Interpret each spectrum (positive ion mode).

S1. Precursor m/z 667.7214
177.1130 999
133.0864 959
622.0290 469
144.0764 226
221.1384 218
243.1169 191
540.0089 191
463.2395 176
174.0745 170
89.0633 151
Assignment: Low-mass fragments fit 144.0764 C5H10N3O2+, 133.0864 C6H13O3+. No formula scored well. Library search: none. Observed at 3.9 min.

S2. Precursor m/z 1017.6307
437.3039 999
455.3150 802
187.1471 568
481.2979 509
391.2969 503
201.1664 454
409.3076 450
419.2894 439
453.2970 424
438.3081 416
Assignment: No formula scored well. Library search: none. Observed at 4.3 min.

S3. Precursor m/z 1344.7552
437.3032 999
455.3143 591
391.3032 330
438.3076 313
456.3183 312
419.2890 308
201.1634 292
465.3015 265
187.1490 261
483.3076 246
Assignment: Best ion formula, uncertain: C72H111O23+. What was isolated is the M+1 isotope of that ion. Observed at 4.4 min.

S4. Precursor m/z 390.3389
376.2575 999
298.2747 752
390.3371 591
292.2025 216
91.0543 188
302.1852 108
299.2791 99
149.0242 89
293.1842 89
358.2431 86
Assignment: Best ion formula, uncertain: C25H44NO2+. This scan alone may not settle the call. Observed at 5.9 min.

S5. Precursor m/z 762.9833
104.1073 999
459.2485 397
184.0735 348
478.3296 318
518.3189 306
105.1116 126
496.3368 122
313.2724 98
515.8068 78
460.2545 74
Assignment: Low-mass fragments fit 104.1073 C5H14NO+. No formula scored well. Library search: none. Observed at 7.3 min.

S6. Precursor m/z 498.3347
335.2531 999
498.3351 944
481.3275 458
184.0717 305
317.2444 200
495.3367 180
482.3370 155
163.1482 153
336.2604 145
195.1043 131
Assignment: Low-mass fragments fit 163.1482 C12H19+. No formula scored well. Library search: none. Observed at 9.1 min.

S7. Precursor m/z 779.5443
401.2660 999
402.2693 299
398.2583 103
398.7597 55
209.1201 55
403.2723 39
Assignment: Best ion formula, uncertain: C46H76NaO8+. This ion alone may not settle the call. Observed at 10.6 min.
Peak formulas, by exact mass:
  401.2660 C23H38NaO4+

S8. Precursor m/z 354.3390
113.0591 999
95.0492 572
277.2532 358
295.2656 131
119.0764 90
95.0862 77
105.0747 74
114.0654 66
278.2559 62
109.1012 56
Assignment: Likely formula C22H44NO2 ([M]+, ion C22H44NO2+). Observed at 11.3 min.
Candidates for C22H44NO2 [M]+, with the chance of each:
  CCCCCCCCCCCCCC=CC(=O)CC(O)C[N+](C)(C)C (in silico) 0.14
  none of these 0.86
Peak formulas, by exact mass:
  277.2532 C19H33O+ (loss of C3H11NO)
  113.0591 C6H9O2+
  109.1012 C8H13+
  95.0862 C7H11+
  95.0492 C6H7O+

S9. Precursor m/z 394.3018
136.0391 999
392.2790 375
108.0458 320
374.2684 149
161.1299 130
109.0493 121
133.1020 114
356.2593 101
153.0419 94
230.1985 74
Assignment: Low-mass fragments fit 133.1020 C10H13+. No formula scored well. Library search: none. Observed at 11.5 min.

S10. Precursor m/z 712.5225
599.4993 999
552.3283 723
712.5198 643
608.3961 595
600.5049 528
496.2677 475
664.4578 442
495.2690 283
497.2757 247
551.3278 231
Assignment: No formula scored well. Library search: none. Observed at 15.4 min.

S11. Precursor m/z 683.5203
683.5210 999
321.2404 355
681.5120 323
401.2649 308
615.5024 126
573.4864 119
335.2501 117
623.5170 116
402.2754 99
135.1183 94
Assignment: No formula scored well. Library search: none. Observed at 16.5 min.

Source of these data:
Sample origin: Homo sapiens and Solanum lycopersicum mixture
MS platform: maXis
Preparation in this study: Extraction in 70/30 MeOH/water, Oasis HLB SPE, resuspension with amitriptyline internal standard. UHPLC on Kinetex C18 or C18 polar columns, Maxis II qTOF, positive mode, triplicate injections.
Material: mixture of human serum (NIST SRM 1950), human fecal extracts and tomato seedling extract
Extract: 70/30 methanol/water, SPE Oasis HLB
Serum percent: 25
Title: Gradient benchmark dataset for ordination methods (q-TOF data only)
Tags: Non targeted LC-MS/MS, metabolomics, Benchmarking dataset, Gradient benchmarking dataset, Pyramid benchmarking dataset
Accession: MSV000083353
